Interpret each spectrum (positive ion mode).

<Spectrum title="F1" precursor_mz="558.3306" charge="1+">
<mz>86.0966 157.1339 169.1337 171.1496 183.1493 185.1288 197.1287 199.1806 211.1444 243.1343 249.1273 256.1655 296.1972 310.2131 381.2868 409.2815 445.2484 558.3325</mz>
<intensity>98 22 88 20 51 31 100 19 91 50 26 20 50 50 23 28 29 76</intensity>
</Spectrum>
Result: Ion C26H48N5O6S+, likely [M+H]+ of C26H47N5O6S; structure open. Observed at 282 s.
Annotated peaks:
  m/z 558.3325 C26H48N5O6S+ precursor
  m/z 445.2484 C20H37N4O5S+
  m/z 409.2815 C21H37N4O4+
  m/z 381.2868 C20H37N4O3+
  m/z 310.2131 C16H28N3O3+
  m/z 296.1972 C15H26N3O3+
  m/z 256.1655 C12H22N3O3+
  m/z 243.1343 C11H19N2O4+
  m/z 211.1444 C11H19N2O2+
  m/z 199.1806 C11H23N2O+
  m/z 197.1287 C10H17N2O2+
  m/z 185.1288 C9H17N2O2+
  m/z 183.1493 C10H19N2O+
  m/z 171.1496 C9H19N2O+
  m/z 169.1337 C9H17N2O+
  m/z 157.1339 C8H17N2O+
  m/z 86.0966 C5H12N+

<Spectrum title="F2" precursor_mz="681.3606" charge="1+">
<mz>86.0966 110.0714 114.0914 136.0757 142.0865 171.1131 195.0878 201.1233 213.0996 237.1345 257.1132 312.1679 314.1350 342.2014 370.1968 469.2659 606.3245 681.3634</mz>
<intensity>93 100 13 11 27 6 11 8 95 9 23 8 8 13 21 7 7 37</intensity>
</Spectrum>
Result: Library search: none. Formula: undetermined. Small ions: 171.1131 C8H15N2O2+, 142.0865 C7H12NO2+, 136.0757 C8H10NO+, 114.0914 C6H12NO+, 110.0714 C5H8N3+, 86.0966 C5H12N+. Observed at 282 s.

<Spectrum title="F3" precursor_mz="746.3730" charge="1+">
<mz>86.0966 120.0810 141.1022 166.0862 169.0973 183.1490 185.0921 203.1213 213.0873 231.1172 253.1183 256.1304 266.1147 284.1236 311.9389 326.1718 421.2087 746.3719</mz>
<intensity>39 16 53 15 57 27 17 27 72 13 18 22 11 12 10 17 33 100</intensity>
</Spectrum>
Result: Ion formula probably C35H52N7O11+. Observed at 283 s.
Annotated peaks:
  m/z 746.3719 C35H52N7O11+ precursor
  m/z 284.1236 C12H18N3O5+
  m/z 253.1183 C12H17N2O4+
  m/z 231.1172 C18H15+
  m/z 213.0873 C9H13N2O4+
  m/z 185.0921 C8H13N2O3+
  m/z 183.1490 C10H19N2O+
  m/z 169.0973 C8H13N2O2+
  m/z 166.0862 C9H12NO2+
  m/z 141.1022 C7H13N2O+
  m/z 120.0810 C8H10N+
  m/z 86.0966 C5H12N+

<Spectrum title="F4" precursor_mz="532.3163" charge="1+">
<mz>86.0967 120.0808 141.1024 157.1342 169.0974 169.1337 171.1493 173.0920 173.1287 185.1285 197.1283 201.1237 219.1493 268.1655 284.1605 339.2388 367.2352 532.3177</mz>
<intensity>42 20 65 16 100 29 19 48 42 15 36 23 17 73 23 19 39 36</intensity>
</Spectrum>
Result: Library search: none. Formula: undetermined. Small ions: 173.1287 C8H17N2O2+, 173.0920 C7H13N2O3+, 171.1493 C9H19N2O+, 169.1337 C9H17N2O+, 169.0974 C8H13N2O2+, 157.1342 C8H17N2O+, 141.1024 C7H13N2O+, 120.0808 C8H10N+, 86.0967 C5H12N+. Observed at 283 s.

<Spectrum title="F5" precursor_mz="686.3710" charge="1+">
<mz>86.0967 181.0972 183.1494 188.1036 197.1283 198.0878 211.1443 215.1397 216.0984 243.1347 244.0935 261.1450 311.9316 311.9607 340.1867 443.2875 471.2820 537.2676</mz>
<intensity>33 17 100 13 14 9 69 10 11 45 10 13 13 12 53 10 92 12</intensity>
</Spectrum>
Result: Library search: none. Formula: undetermined. Small ions: 86.0967 C5H12N+. Observed at 284 s.

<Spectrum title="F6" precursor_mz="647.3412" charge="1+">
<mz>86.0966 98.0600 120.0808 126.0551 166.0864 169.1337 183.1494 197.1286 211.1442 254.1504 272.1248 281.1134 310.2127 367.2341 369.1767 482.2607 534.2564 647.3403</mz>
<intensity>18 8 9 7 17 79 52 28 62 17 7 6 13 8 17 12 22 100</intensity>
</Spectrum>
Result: Ion C31H47N6O9+, likely [M+H]+ of C31H46N6O9; structure open. Observed at 285 s.
Annotated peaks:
  m/z 647.3403 C31H47N6O9+ precursor
  m/z 534.2564 C25H36N5O8+
  m/z 482.2607 C22H36N5O7+
  m/z 369.1767 C16H25N4O6+
  m/z 310.2127 C16H28N3O3+
  m/z 281.1134 C13H17N2O5+
  m/z 272.1248 C11H18N3O5+
  m/z 254.1504 C12H20N3O3+
  m/z 211.1442 C11H19N2O2+
  m/z 197.1286 C10H17N2O2+
  m/z 183.1494 C10H19N2O+
  m/z 169.1337 C9H17N2O+
  m/z 166.0864 C9H12NO2+
  m/z 126.0551 C6H8NO2+
  m/z 120.0808 C8H10N+
  m/z 98.0600 C5H8NO+
  m/z 86.0966 C5H12N+

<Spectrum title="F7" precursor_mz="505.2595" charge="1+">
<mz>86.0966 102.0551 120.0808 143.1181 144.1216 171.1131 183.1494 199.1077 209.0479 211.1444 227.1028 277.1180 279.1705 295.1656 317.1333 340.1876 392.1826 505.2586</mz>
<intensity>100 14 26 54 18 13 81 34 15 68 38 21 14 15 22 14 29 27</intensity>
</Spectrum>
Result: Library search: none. Formula: undetermined. Small ions: 171.1131 C8H15N2O2+, 143.1181 C7H15N2O+, 120.0808 C8H10N+, 102.0551 C4H8NO2+, 86.0966 C5H12N+. Observed at 286 s.

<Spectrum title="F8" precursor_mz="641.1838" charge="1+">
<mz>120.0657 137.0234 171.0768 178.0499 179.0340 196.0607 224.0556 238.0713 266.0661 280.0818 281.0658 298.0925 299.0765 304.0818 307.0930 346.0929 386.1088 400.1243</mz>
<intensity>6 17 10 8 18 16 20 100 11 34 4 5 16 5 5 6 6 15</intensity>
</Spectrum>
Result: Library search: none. Ranked ion formulas (unconfirmed): C27H33N2O16+ (score 0.41, explains 100%). Small ions: 171.0768 C7H11N2O3+, 120.0657 C4H10NO3+. Observed at 286 s.

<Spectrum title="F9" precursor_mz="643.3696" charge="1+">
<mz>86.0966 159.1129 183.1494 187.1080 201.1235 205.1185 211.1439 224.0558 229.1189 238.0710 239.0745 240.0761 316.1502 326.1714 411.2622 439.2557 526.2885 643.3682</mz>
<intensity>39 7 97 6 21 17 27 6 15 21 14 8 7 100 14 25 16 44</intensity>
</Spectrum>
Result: Ion C29H51N6O10+, likely [M+H]+ of C29H50N6O10; structure open. Observed at 286 s.
Annotated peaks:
  m/z 643.3682 C29H51N6O10+ precursor
  m/z 526.2885 C24H40N5O8+
  m/z 326.1714 C15H24N3O5+
  m/z 316.1502 C13H22N3O6+
  m/z 238.0710 C11H12NO5+
  m/z 229.1189 C10H17N2O4+
  m/z 224.0558 C10H10NO5+
  m/z 211.1439 C11H19N2O2+
  m/z 205.1185 C8H17N2O4+
  m/z 201.1235 C9H17N2O3+
  m/z 187.1080 C8H15N2O3+
  m/z 183.1494 C10H19N2O+
  m/z 159.1129 C7H15N2O2+
  m/z 86.0966 C5H12N+

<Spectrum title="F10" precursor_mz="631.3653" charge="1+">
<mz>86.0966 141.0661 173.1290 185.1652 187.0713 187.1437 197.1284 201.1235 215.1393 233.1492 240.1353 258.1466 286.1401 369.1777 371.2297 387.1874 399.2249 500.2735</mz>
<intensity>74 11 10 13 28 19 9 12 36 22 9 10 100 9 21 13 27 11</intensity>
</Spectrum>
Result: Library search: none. Ranked ion formulas (unconfirmed): C28H51N6O10+ (score 0.10, explains 100%). Small ions: 173.1290 C8H17N2O2+, 141.0661 C6H9N2O2+, 86.0966 C5H12N+. Observed at 287 s.

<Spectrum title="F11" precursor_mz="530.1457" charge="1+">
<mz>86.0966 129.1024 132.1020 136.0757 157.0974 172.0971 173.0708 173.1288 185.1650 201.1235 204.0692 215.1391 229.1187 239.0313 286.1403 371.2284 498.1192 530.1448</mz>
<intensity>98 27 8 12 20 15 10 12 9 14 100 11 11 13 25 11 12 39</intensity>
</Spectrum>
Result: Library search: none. Ranked ion formulas (unconfirmed): C21H28N3O11S+ (score 0.09, explains 92%). Neutral losses: CH4O to 498.1192. Small ions: 173.1288 C8H17N2O2+, 172.0971 C8H14NO3+, 157.0974 C7H13N2O2+, 136.0757 C8H10NO+, 132.1020 C6H14NO2+, 129.1024 C6H13N2O+, 86.0966 C5H12N+. Observed at 287 s.

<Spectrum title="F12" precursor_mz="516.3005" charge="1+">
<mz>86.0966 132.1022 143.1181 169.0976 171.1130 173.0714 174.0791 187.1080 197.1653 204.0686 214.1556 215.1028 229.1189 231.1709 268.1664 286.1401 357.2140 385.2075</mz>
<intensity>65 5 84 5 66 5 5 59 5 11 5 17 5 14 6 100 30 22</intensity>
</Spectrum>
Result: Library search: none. Ranked ion formulas (unconfirmed): C21H43N5NaO8+ (score 0.10, explains 100%). Small ions: 171.1130 C8H15N2O2+, 143.1181 C7H15N2O+, 86.0966 C5H12N+. Observed at 288 s.

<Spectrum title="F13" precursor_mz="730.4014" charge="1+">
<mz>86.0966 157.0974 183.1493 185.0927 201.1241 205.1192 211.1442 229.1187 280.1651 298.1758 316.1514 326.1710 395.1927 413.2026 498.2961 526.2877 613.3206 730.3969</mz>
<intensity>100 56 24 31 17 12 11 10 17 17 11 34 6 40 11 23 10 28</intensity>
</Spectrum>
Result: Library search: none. Formula: undetermined. Small ions: 157.0974 C7H13N2O2+, 86.0966 C5H12N+. Observed at 288 s.

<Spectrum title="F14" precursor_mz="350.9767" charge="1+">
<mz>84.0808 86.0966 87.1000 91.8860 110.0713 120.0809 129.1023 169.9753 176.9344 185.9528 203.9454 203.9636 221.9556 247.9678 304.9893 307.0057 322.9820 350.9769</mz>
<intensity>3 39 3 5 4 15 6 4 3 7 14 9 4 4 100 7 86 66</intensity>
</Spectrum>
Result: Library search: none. Formula: undetermined. Neutral losses: CO to 322.9820. Small ions: 129.1023 C6H13N2O+, 120.0809 C8H10N+, 86.0966 C5H12N+. Observed at 289 s.

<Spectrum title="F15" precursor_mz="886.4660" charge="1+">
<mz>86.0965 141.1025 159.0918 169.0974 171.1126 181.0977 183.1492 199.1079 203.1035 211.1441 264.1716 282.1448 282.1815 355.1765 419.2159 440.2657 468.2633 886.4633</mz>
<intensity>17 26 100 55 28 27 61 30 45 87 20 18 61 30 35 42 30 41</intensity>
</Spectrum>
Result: Ion C42H64N9O12+, likely [M+H]+ of C42H63N9O12; structure open. Observed at 290 s.
Annotated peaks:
  m/z 886.4633 C42H64N9O12+ precursor
  m/z 419.2159 C18H27N8O4+
  m/z 282.1815 C14H24N3O3+
  m/z 282.1448 C13H20N3O4+
  m/z 264.1716 C14H22N3O2+
  m/z 211.1441 C11H19N2O2+
  m/z 199.1079 C9H15N2O3+
  m/z 183.1492 C10H19N2O+
  m/z 181.0977 C9H13N2O2+
  m/z 171.1126 C8H15N2O2+
  m/z 169.0974 C8H13N2O2+
  m/z 159.0918 C10H11N2+
  m/z 141.1025 C7H13N2O+
  m/z 86.0965 C5H12N+

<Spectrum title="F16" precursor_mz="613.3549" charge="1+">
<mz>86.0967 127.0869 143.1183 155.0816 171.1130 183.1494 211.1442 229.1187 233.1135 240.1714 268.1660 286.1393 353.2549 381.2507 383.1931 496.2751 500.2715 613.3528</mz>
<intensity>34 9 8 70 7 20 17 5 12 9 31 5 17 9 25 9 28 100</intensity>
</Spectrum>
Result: Ion C28H49N6O9+, likely [M+H]+ of C28H48N6O9; structure open. Observed at 291 s.
Annotated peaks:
  m/z 613.3528 C28H49N6O9+ precursor
  m/z 500.2715 C22H38N5O8+
  m/z 383.1931 C17H27N4O6+
  m/z 381.2507 C19H33N4O4+
  m/z 286.1393 C12H20N3O5+
  m/z 268.1660 C13H22N3O3+
  m/z 240.1714 C12H22N3O2+
  m/z 233.1135 C9H17N2O5+
  m/z 229.1187 C10H17N2O4+
  m/z 211.1442 C11H19N2O2+
  m/z 183.1494 C10H19N2O+
  m/z 171.1130 C8H15N2O2+
  m/z 155.0816 C7H11N2O2+
  m/z 143.1183 C7H15N2O+
  m/z 127.0869 C6H11N2O+
  m/z 86.0967 C5H12N+

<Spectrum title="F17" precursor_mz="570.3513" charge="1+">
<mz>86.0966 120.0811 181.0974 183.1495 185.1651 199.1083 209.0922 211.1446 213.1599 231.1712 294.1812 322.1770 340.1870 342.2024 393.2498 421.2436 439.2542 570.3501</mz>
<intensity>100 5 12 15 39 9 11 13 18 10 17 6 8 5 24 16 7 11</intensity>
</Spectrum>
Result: Ion formula probably C27H48N5O8+. This spectrum alone may not be enough to confirm it. Observed at 291 s.
Annotated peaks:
  m/z 570.3501 C27H48N5O8+ precursor
  m/z 439.2542 C21H35N4O6+
  m/z 421.2436 C21H33N4O5+
  m/z 342.2024 C16H28N3O5+
  m/z 340.1870 C16H26N3O5+
  m/z 322.1770 C16H24N3O4+
  m/z 294.1812 C15H24N3O3+
  m/z 231.1712 C11H23N2O3+
  m/z 213.1599 C11H21N2O2+
  m/z 211.1446 C11H19N2O2+
  m/z 209.0922 C10H13N2O3+
  m/z 199.1083 C9H15N2O3+
  m/z 185.1651 C10H21N2O+
  m/z 183.1495 C10H19N2O+
  m/z 181.0974 C9H13N2O2+
  m/z 120.0811 C8H10N+
  m/z 86.0966 C5H12N+

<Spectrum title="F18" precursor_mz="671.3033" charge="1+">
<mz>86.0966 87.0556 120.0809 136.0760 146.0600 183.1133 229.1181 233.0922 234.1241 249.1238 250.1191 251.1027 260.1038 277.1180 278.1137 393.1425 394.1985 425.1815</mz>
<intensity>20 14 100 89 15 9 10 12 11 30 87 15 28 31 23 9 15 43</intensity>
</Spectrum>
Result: Ion C32H43N6O10+, likely [M+H]+ of C32H42N6O10; structure open. Observed at 292 s.
Candidates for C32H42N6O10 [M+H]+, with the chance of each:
  CC(C)C(NC(=O)C(CCC(=O)O)NC(=O)C(Cc1ccccc1)NC(=O)C(Cc1ccc(O)cc1)NC(=O)C(N)CC(N)=O)C(=O)O (in silico): 0.17
  none of these: 0.83
Annotated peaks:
  m/z 394.1985 C19H28N3O6+
  m/z 278.1137 C13H16N3O4+
  m/z 277.1180 C14H17N2O4+
  m/z 260.1038 C13H14N3O3+
  m/z 251.1027 C12H15N2O4+
  m/z 250.1191 C12H16N3O3+
  m/z 249.1238 C13H17N2O3+
  m/z 234.1241 C12H16N3O2+
  m/z 233.0922 C12H13N2O3+
  m/z 229.1181 C10H17N2O4+
  m/z 183.1133 C9H15N2O2+
  m/z 146.0600 C9H8NO+
  m/z 136.0760 C8H10NO+
  m/z 120.0809 C8H10N+
  m/z 87.0556 C3H7N2O+
  m/z 86.0966 C5H12N+

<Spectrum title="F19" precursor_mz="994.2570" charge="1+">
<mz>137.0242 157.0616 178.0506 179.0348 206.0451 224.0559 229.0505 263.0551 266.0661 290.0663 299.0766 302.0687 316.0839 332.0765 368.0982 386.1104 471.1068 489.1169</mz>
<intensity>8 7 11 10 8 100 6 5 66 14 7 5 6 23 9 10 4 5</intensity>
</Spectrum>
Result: [M+H]+ of C42H47N3O25; a weak lead is diglucosyl-enterobactin, O=C(NC1COC(=O)C(NC(=O)c2cc(C3OC(CO)C(O)C(O)C3O)cc(O)c2O)COC(=O)C(NC(=O)c2cc(C3OC(CO)C(O)C(O)C3O)cc(O)c2O)COC1=O)c1cccc(O)c1O or something close to it. Observed at 292 s.
Candidates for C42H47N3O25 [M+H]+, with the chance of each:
  diglucosyl-enterobactin, O=C(NC1COC(=O)C(NC(=O)c2cc(C3OC(CO)C(O)C(O)C3O)cc(O)c2O)COC(=O)C(NC(=O)c2cc(C3OC(CO)C(O)C(O)C3O)cc(O)c2O)COC1=O)c1cccc(O)c1O: 0.21
  none of these: 0.79
Annotated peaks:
  m/z 368.0982 C16H18NO9+
  m/z 332.0765 C16H14NO7+
  m/z 299.0766 C13H15O8+
  m/z 290.0663 C14H12NO6+
  m/z 266.0661 C12H12NO6+
  m/z 263.0551 C13H11O6+
  m/z 229.0505 C13H9O4+
  m/z 224.0559 C10H10NO5+
  m/z 206.0451 C10H8NO4+
  m/z 179.0348 C9H7O4+
  m/z 178.0506 C9H8NO3+
  m/z 157.0616 C6H9N2O3+
  m/z 137.0242 C7H5O3+

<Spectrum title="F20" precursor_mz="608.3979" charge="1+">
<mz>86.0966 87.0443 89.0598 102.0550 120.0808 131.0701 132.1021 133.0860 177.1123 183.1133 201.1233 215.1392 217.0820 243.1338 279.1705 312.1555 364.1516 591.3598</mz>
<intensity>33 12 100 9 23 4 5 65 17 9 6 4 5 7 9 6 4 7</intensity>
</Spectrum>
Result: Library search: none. Formula: undetermined. Small ions: 133.0860 C6H13O3+, 120.0808 C8H10N+, 102.0550 C4H8NO2+, 89.0598 C4H9O2+, 87.0443 C4H7O2+, 86.0966 C5H12N+. Observed at 293 s.

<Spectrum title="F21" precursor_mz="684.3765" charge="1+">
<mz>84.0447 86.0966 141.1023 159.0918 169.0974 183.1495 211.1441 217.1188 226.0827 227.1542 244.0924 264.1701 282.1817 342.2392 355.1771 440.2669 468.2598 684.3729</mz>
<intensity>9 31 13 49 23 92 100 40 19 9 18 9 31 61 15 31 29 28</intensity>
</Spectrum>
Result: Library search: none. Formula: undetermined. Small ions: 169.0974 C8H13N2O2+, 159.0918 C10H11N2+, 141.1023 C7H13N2O+, 86.0966 C5H12N+, 84.0447 C4H6NO+. Observed at 293 s.

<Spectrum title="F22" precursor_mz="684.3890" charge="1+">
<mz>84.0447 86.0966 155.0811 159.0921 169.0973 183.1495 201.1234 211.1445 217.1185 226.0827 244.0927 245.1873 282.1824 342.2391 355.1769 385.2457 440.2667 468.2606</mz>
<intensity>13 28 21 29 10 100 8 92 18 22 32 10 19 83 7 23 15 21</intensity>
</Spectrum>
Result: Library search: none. Formula: undetermined. Small ions: 169.0973 C8H13N2O2+, 159.0921 C10H11N2+, 86.0966 C5H12N+, 84.0447 C4H6NO+. Observed at 294 s.

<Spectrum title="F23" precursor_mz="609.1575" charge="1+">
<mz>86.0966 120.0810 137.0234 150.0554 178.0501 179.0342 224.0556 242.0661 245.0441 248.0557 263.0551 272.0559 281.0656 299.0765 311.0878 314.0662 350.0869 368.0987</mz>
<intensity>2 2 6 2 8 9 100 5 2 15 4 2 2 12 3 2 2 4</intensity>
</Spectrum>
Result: Ion C26H29N2O15+, likely [M+H]+ of C26H28N2O15; structure open. Class: Peptidomimetics. Observed at 295 s.
Candidates, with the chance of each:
  O=C(NC1COC(=O)C(NC(=O)c2cc(C3OC(CO)C(O)C(O)C3O)cc(O)c2O)COC1=O)c1cccc(O)c1O as [M+H]+ (in silico): 0.09
  O=C(NC(COC(=O)C(CO)NC(=O)c1cc(C2OC(CO)C(O)C(O)C2O)cc(O)c1O)C(=O)O)c1cccc(O)c1O as [M+H-H2O]+: 0.08
  O=C(NC(COC(=O)C(CO)NC(=O)c1cccc(O)c1O)C(=O)O)c1cc(C2OC(CO)C(O)C(O)C2O)cc(O)c1O as [M+H-H2O]+: 0.04
  none of these: 0.79
Annotated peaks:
  m/z 368.0987 C16H18NO9+
  m/z 299.0765 C13H15O8+
  m/z 248.0557 C12H10NO5+
  m/z 242.0661 C10H12NO6+
  m/z 224.0556 C10H10NO5+
  m/z 179.0342 C9H7O4+
  m/z 178.0501 C9H8NO3+
  m/z 137.0234 C7H5O3+

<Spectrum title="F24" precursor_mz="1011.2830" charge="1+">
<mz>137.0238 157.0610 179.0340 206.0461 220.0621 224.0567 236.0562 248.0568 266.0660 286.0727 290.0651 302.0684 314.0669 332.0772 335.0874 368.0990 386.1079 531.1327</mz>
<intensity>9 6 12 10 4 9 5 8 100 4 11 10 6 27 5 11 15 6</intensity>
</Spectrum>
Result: Ion C42H51N4O25+, likely [M+NH4]+ of C42H47N3O25; structure open. This scan alone may not settle the call. Observed at 296 s.
Candidates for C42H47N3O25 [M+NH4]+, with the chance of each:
  diglucosyl-enterobactin, O=C(NC1COC(=O)C(NC(=O)c2cc(C3OC(CO)C(O)C(O)C3O)cc(O)c2O)COC(=O)C(NC(=O)c2cc(C3OC(CO)C(O)C(O)C3O)cc(O)c2O)COC1=O)c1cccc(O)c1O: 0.37
  none of these: 0.63
Annotated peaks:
  m/z 386.1079 C16H20NO10+
  m/z 368.0990 C16H18NO9+
  m/z 335.0874 C15H15N2O7+
  m/z 332.0772 C16H14NO7+
  m/z 314.0669 C16H12NO6+
  m/z 302.0684 C18H10N2O3+•
  m/z 290.0651 C12H10N4O5+•
  m/z 266.0660 C12H12NO6+
  m/z 236.0562 C11H10NO5+
  m/z 179.0340 C9H7O4+
  m/z 157.0610 C6H9N2O3+
  m/z 137.0238 C7H5O3+

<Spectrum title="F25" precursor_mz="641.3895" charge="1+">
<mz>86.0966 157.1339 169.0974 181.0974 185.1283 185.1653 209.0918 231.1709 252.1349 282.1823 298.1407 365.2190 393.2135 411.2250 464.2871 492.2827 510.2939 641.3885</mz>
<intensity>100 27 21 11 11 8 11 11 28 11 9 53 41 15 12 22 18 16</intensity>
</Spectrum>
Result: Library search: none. Formula: undetermined. Small ions: 169.0974 C8H13N2O2+, 157.1339 C8H17N2O+, 86.0966 C5H12N+. Observed at 297 s.

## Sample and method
Species: Escherichia coli
Mass spectrometer: Q Exactive
Preparation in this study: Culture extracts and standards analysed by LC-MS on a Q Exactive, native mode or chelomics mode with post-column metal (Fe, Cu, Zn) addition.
Sample metadata: method: chelomics; material: culture extract; treatment: domoic acid; strain: Nissle
Title: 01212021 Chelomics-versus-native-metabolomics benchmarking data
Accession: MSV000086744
